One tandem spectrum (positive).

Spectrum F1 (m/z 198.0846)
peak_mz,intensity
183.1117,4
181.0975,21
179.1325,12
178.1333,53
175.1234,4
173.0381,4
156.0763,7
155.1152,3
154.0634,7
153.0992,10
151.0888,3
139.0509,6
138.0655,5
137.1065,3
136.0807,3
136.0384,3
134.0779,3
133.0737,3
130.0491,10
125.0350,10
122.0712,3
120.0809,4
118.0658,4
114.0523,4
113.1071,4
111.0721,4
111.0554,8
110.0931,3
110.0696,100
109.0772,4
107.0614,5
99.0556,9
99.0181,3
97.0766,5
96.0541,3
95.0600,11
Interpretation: Likely Citrulline, NC(=O)NCCCC(N)C(=O)O (C6H13N3O3, [M+Na]+). Class: Carboxylic acids and derivatives. Another ion of the same compound would help confirm this. Eluted at 64 s.
Annotated peaks: 156.0763 C6H10N3O2+ loss of H3NaO; 138.0655 C6H8N3O+ loss of H5NaO2; 130.0491 C5H8NO3+ loss of CH5N2Na; 111.0554 C5H7N2O+ loss of CH6NNaO2; 99.0556 C4H7N2O+ loss of C2H6NNaO2; 97.0766 C5H9N2+ loss of CH4NNaO3; 95.0600 C5H7N2+ loss of CH6NNaO3

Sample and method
Species: Cutibacterium acnes
Instrument: maXis
Medium: BHI broth, anaerobic
Strain: KPA171202
Material: culture supernatant
Time: day 11
Extract: methanol-water (4:1)
Treatment: monoculture
Title: C.acnes and S.aureus BHI coculture
MassIVE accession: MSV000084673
